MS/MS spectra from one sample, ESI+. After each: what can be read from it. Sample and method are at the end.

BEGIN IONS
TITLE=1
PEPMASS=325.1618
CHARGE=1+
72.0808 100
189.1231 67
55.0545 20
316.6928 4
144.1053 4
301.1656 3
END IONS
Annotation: Tentatively Valacyclovir, CC(C)C(N)C(=O)OCCOCn1cnc2c(O)nc(N)nc21 (C13H20N6O4, [M+H]+). Class: Carboxylic acids and derivatives. Retention 4.9 min. CE 57.
Peak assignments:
55.0545 C4H7+
72.0808 C4H10N+
189.1231 C8H17N2O3+
Candidates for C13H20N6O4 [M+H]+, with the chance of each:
Valacyclovir, CC(C)C(N)C(=O)OCCOCn1cnc2c(O)nc(N)nc21 0.57
CC(C)C(N)C(=O)OCCOCn1c(N)nc2nc[nH]c2c1=O 0.04
none of these 0.39

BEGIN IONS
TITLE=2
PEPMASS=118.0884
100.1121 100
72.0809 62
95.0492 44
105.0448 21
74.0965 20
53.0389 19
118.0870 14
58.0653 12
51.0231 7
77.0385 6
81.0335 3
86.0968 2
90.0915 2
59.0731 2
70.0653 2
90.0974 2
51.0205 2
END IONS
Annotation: No formula scored well. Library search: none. The spectrum may be mixed. Retention 4.8 min. CE 57.

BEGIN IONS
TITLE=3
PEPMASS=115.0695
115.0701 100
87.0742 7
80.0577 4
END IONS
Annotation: Ion formula probably C4H8N3O+. The selected precursor is its M+1 isotope peak. Retention 4.9 min. CE 57.

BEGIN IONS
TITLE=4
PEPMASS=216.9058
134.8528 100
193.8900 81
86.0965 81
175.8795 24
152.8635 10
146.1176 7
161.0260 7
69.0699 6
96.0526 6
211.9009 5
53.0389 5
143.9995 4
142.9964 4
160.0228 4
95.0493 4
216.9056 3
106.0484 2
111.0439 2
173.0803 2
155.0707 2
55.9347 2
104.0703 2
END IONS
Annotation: No formula scored well. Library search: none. The spectrum may be mixed. Retention 4.4 min. CE 57.

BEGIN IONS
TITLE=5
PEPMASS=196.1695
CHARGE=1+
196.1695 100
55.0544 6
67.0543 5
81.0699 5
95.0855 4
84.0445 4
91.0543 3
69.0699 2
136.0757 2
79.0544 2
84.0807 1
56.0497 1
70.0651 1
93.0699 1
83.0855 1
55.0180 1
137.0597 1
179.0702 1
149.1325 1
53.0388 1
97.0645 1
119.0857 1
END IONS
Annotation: Ion C12H22NO+, likely [M+H]+ of C12H21NO; structure open. Retention 4.0 min. CE 57.
Peak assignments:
53.0388 C4H5+
55.0180 C3H3O+
55.0544 C4H7+
56.0497 C3H6N+
67.0543 C5H7+
69.0699 C5H9+
70.0651 C4H8N+
79.0544 C6H7+
81.0699 C6H9+
83.0855 C6H11+
84.0445 C4H6NO+
84.0807 C5H10N+
91.0543 C7H7+
93.0699 C7H9+
95.0855 C7H11+
97.0645 C6H9O+ loss of C6H13N
119.0857 C9H11+ loss of C3H11NO
149.1325 C11H17+ loss of CH5NO
196.1695 C12H22NO+ (precursor)
Candidates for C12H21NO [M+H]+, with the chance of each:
5-[(E)-oct-1-enyl]pyrrolidin-2-one, CCCCCCC=CC1CCC(=O)N1 0.16
none of these 0.84

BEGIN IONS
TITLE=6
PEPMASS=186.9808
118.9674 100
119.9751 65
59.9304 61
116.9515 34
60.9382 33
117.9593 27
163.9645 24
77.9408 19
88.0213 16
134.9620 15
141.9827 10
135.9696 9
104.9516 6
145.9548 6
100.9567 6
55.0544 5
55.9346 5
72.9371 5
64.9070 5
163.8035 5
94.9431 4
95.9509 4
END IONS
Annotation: Reads as inorganic or metal-containing ion. Retention 4.5 min. CE 57.

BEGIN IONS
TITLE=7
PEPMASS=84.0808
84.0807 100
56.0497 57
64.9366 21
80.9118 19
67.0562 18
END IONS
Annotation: Composition C5H10N+; not identified further. Retention 4.8 min. CE 57.

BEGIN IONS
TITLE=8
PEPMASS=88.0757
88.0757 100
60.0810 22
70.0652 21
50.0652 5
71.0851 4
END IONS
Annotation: Ion C4H10NO+, likely [M+H]+ of C4H9NO; structure open. Retention 4.0 min. CE 57.
Peak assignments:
60.0810 C3H10N+ loss of CO
70.0652 C4H8N+ loss of H2O
88.0757 C4H10NO+ (precursor)
Candidates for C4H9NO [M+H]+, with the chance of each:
2-(1-Aziridinyl)ethanol, OCCN1CC1 0.14
(1-methylaziridin-2-yl)methanol, CN1CC1CO 0.05
2-aminobut-3-en-2-ol, C=CC(C)(N)O 0.05
none of these 0.76

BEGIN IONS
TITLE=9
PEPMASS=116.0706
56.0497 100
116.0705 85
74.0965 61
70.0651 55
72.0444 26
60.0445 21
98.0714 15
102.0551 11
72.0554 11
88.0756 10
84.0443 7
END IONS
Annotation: Tentatively Proline, O=C(O)C1CCCN1 (C5H9NO2, [M+H]+). Retention 4.9 min. CE 57.
Peak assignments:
56.0497 C3H6N+ loss of C2H4O2
60.0445 C2H6NO+ loss of C3H4O
70.0651 C4H8N+ loss of CH2O2
72.0444 C3H6NO+ loss of C2H4O
84.0443 C4H6NO+ loss of CH4O
88.0756 C4H10NO+ loss of CO
102.0551 C4H8NO2+ loss of CH2
116.0705 C5H10NO2+ (precursor)
Candidates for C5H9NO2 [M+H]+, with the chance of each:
Proline, O=C(O)C1CCCN1 0.60
none of these 0.40

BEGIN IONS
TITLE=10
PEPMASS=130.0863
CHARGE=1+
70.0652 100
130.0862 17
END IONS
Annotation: Composition C6H12NO2+; not identified further. This scan alone may not settle the call. Retention 4.1 min. CE 57.
Peak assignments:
70.0652 C4H8N+ loss of C2H4O2
130.0862 C6H12NO2+ (precursor)

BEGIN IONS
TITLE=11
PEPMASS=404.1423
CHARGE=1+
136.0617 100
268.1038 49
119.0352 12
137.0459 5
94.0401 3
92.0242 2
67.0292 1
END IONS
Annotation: Candidate ion formulas, none certain: C15H18N9O5+, score 0.81. Top candidate: [M+H]+ of C15H17N9O5. Assuming C15H18N9O5+: assigned ions: 268.1038 C10H14N5O4+, 137.0459 C5H5N4O+, 136.0617 C5H6N5+, 119.0352 C5H3N4+. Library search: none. Retention 5.0 min. CE 57.

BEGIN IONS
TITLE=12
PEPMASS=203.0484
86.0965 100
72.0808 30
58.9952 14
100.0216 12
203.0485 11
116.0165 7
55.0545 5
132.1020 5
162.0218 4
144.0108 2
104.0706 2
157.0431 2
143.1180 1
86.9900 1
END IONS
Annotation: Composition C7H11N2O3S+; not identified further. Much of the strong signal is not assigned to this ion. The spectrum may be mixed. Retention 4.8 min. CE 57.

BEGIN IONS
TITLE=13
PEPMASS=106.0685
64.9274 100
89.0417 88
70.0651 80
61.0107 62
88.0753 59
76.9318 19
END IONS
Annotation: Precursor loses NH3 to 89.0417, C2H7N to 61.0107. No formula scored well. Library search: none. Retention 4.9 min. CE 57.

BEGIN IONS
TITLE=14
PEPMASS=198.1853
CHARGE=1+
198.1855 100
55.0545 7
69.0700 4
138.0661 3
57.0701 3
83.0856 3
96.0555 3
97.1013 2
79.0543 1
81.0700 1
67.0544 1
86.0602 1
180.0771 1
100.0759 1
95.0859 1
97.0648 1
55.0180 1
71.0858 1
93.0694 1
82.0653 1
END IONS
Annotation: Tentatively Azacyclotridecan-2-one, O=C1CCCCCCCCCCCN1 (C12H23NO, [M+H]+). Retention 4.3 min. CE 57.
Peak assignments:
55.0180 C3H3O+
55.0545 C4H7+
57.0701 C4H9+
67.0544 C5H7+
69.0700 C5H9+
71.0858 C5H11+
79.0543 C6H7+
81.0700 C6H9+
82.0653 C5H8N+
83.0856 C6H11+
86.0602 C4H8NO+
93.0694 C7H9+
95.0859 C7H11+
97.0648 C6H9O+
97.1013 C7H13+
100.0759 C5H10NO+ loss of C7H14
198.1855 C12H24NO+ (precursor)
Candidates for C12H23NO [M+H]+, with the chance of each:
Azacyclotridecan-2-one, O=C1CCCCCCCCCCCN1 0.60
none of these 0.40

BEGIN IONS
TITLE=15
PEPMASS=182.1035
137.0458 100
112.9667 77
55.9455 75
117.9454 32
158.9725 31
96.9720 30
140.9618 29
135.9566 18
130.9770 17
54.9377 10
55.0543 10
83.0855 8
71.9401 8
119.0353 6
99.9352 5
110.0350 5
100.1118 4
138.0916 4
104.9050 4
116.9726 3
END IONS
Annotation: Precursor loses C2H7N to 137.0458. Fragments with one fitting formula: 137.0458 C5H5N4O+. No formula scored well. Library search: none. Retention 4.7 min. CE 57.

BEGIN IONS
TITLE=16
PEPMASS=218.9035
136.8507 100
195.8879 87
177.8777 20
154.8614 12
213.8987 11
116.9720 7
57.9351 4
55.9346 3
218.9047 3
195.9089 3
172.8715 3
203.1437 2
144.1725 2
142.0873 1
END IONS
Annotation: Reads as inorganic or metal-containing ion. Retention 4.4 min. CE 57.

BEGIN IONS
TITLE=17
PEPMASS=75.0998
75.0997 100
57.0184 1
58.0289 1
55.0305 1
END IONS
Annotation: Composition C4H12N+; not identified further. The selected precursor is its M+1 isotope peak. Retention 4.5 min. CE 57.

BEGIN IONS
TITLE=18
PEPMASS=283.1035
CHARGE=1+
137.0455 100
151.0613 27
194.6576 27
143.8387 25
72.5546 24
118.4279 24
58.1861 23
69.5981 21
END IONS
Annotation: Ion C11H15N4O5+, likely [M+H]+ of C11H14N4O5; structure open. Much of the strong signal is not assigned to this ion. Retention 4.2 min. CE 57.

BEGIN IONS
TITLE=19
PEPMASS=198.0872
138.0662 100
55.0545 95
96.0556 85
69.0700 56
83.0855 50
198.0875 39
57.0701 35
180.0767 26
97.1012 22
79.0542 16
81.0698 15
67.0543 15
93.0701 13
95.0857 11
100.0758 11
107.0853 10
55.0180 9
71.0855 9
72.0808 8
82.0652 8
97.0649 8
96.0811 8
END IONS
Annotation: Ion C8H12N3O3+, likely [M+H]+ of C8H11N3O3; structure open. The spectrum may be mixed. Retention 4.1 min. CE 57.
Peak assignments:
55.0180 C3H3O+
55.0545 C4H7+
57.0701 C4H9+
67.0543 C5H7+
69.0700 C5H9+
71.0855 C5H11+
72.0808 C4H10N+
79.0542 C6H7+
81.0698 C6H9+
82.0652 C5H8N+
83.0855 C6H11+
93.0701 C7H9+
95.0857 C7H11+
96.0556 C4H6N3+
96.0811 C6H10N+
97.0649 C6H9O+
100.0758 C5H10NO+ loss of C3H2N2O2
138.0662 C6H8N3O+ loss of C2H4O2
180.0767 C8H10N3O2+ loss of H2O
198.0875 C8H12N3O3+ (precursor)
Candidates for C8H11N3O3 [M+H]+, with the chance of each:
3-(2-acetamido-1H-imidazol-5-yl)propanoic acid, CC(=O)Nc1ncc(CCC(=O)O)[nH]1 0.31
N-Acetylhistidine, CC(=O)NC(Cc1cnc[nH]1)C(=O)O 0.14
none of these 0.55

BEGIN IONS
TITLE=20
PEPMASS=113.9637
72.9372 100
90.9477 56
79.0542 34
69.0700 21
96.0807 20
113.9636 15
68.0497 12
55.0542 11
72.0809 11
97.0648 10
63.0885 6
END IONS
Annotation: Probably not a sample metabolite as such: iron adduct ion, FeC2H4NO+. The spectrum may be mixed. Retention 3.9 min. CE 57.

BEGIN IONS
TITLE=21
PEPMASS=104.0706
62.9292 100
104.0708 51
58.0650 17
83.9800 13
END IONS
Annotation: Ion C4H10NO2+, likely [M+H]+ of C4H9NO2; structure open. Much of the strong signal is not assigned to this ion. Retention 4.9 min. CE 57.

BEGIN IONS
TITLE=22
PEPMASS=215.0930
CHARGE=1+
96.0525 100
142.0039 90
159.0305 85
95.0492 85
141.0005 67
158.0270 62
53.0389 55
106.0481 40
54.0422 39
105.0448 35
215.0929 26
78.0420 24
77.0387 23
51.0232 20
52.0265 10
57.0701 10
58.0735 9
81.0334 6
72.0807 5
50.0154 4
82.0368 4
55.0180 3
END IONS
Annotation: Precursor loses C4H8 to 159.0305. Fragments with one fitting formula: 105.0448 C6H5N2+, 95.0492 C6H7O+, 81.0334 C5H5O+, 77.0387 C6H5+, 57.0701 C4H9+, 53.0389 C4H5+, 51.0232 C4H3+. No formula scored well. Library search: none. Retention 5.0 min. CE 57.

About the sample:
Species: Homo sapiens
MS platform: Thermo Q Exactive HF hybrid Orbitrap
Treatment: mock infection (DMEM only)
Material: A549 cells
Strain: A549
Time: 4 days
Sample: genotype: Human
Data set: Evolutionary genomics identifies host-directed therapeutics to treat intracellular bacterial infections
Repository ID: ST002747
